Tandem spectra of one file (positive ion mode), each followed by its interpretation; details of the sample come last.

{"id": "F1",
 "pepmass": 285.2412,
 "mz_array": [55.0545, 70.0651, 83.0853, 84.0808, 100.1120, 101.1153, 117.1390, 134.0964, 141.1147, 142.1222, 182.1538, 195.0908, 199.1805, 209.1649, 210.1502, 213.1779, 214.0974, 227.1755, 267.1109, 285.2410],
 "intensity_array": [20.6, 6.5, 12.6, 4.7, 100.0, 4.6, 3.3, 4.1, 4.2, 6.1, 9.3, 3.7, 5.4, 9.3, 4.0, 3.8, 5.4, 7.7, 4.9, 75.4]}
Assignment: Low-mass fragments fit 83.0853 C6H11+, 70.0651 C4H8N+, 55.0545 C4H7+. Formula: undetermined. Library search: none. It comes off at 3.5 min.

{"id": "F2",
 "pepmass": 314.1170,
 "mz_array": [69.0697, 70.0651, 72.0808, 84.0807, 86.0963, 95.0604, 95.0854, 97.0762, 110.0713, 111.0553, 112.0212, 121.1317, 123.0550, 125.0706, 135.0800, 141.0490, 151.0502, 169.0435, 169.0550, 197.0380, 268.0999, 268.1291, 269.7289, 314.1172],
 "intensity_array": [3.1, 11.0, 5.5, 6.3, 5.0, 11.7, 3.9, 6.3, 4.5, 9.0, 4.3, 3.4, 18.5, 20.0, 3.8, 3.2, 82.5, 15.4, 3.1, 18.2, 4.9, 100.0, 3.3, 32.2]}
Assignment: Ion formula probably C13H20N3O4S+. Estimated probability 0.53. It comes off at 3.8 min.
Peaks: 314.1172: C13H20N3O4S+ precursor; 268.1291: C12H18N3O4+ (CH2S lost); 197.0380: C8H9N2O2S+; 169.0435: C7H9N2OS+; 151.0502: C7H7N2O2+; 125.0706: C6H9N2O+; 123.0550: C6H7N2O+; 112.0212: C5H6NS+; 111.0553: C5H7N2O+; 110.0713: C5H8N3+; 97.0762: C5H9N2+; 95.0604: C5H7N2+; 86.0963: C5H12N+; 84.0807: C5H10N+; 72.0808: C4H10N+; 70.0651: C4H8N+

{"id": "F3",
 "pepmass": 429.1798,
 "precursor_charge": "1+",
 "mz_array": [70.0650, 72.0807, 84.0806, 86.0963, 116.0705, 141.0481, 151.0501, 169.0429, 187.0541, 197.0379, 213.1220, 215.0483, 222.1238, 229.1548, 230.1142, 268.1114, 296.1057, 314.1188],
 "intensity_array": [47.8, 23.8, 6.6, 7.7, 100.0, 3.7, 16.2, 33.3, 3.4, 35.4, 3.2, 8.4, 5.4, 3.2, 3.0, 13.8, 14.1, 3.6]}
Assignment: Ion formula probably C18H29N4O6S+. Estimated probability 0.66. It comes off at 4.0 min.
Peaks: 296.1057: C13H18N3O3S+; 268.1114: C12H18N3O2S+; 222.1238: C11H16N3O2+; 169.0429: C7H9N2OS+; 151.0501: C7H7N2O2+; 116.0705: C5H10NO2+; 86.0963: C5H12N+; 84.0806: C5H10N+; 72.0807: C4H10N+; 70.0650: C4H8N+

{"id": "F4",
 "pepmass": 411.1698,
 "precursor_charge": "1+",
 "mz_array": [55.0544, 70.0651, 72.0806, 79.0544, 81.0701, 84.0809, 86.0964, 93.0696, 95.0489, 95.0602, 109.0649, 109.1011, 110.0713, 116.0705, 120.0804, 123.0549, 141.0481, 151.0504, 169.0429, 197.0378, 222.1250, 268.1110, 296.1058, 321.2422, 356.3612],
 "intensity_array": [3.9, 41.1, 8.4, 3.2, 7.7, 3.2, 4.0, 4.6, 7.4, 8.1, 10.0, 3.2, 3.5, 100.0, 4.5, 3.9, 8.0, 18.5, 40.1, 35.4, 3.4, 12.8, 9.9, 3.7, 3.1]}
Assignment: Low-mass fragments fit 116.0705 C5H10NO2+, 109.0649 C7H9O+, 95.0602 C5H7N2+, 95.0489 C6H7O+, 81.0701 C6H9+, 72.0806 C4H10N+, 70.0651 C4H8N+. Commonly read as 70.0651 (proline immonium), though other structures fit. Tentative formulas, best first: C18H27N4O5S+, score 0.14. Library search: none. It comes off at 4.1 min.

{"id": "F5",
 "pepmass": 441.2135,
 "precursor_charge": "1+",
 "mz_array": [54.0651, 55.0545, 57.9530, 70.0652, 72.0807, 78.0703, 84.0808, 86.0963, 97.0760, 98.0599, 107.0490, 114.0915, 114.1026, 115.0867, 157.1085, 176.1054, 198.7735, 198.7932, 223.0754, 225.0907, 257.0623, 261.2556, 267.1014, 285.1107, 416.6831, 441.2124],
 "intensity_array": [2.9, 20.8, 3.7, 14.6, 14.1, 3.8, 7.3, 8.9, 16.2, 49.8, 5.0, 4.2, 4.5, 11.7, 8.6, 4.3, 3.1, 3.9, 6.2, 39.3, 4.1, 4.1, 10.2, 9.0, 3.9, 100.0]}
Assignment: Ion C23H29N4O5+, likely [M+H]+ of C23H28N4O5; structure open. Estimated probability 0.74. It comes off at 4.1 min.
Chance of each structure for C23H28N4O5 [M+H]+: N=C(N)NCCCCNC(=O)C1c2cc(CCC(=O)O)ccc2OC1c1ccc(O)cc1 (in silico) 13%; N=C(N)NCCCCNC(=O)C1C(c2ccc(O)cc2)C(C(=O)O)C1c1ccc(O)cc1 (in silico) 3%; not listed 84%
Peaks: 441.2124: C23H29N4O5+ precursor; 267.1014: C17H15O3+; 225.0907: C15H13O2+; 223.0754: C15H11O2+; 157.1085: C6H13N4O+; 115.0867: C5H11N2O+; 114.1026: C5H12N3+; 114.0915: C6H12NO+; 107.0490: C7H7O+; 98.0599: C5H8NO+; 97.0760: C5H9N2+; 86.0963: C5H12N+; 84.0808: C5H10N+; 72.0807: C4H10N+; 70.0652: C4H8N+; 55.0545: C4H7+

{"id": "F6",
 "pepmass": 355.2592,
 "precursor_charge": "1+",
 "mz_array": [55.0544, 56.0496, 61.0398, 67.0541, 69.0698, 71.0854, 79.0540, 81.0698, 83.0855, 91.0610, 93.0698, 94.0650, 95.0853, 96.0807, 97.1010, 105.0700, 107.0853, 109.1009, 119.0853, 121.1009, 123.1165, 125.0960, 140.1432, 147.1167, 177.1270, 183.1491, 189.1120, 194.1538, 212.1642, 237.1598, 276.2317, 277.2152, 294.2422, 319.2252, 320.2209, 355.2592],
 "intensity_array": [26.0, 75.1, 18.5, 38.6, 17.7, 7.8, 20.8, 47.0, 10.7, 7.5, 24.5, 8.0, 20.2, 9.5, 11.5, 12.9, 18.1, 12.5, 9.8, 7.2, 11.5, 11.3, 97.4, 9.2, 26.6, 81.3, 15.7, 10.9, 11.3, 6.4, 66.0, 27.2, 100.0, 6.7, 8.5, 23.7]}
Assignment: Tentative formulas, best first: C19H35N2O4+, score 0.84. Top candidate: [M+H]+ of C19H34N2O4. Under C19H35N2O4+: assigned ions: 320.2209 C19H30NO3+, 294.2422 C18H32NO2+, 277.2152 C18H29O2+, 276.2317 C18H30NO+, 237.1598 C13H21N2O2+, 212.1642 C12H22NO2+, 194.1538 C12H20NO+, 189.1120 C9H17O4+, 183.1491 C10H19N2O+, 177.1270 C12H17O+, 147.1167 C11H15+, 140.1432 C9H18N+, 125.0960 C8H13O+, 123.1165 C9H15+, 121.1009 C9H13+, 119.0853 C9H11+, 109.1009 C8H13+, 107.0853 C8H11+, 105.0700 C8H9+, 97.1010 C7H13+, 96.0807 C6H10N+, 95.0853 C7H11+, 94.0650 C6H8N+, 93.0698 C7H9+, 83.0855 C6H11+, 81.0698 C6H9+, 79.0540 C6H7+, 71.0854 C5H11+, 69.0698 C5H9+, 67.0541 C5H7+, 56.0496 C3H6N+, 55.0544 C4H7+. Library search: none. It comes off at 5.3 min.

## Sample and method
Organism or sample type: Mus musculus
Acquired on: Q Exactive
Genotype: heterozygous Baat knockout
Material: feces
Extract: 70% methanol
Title: BAAT knockout mouse metabolome
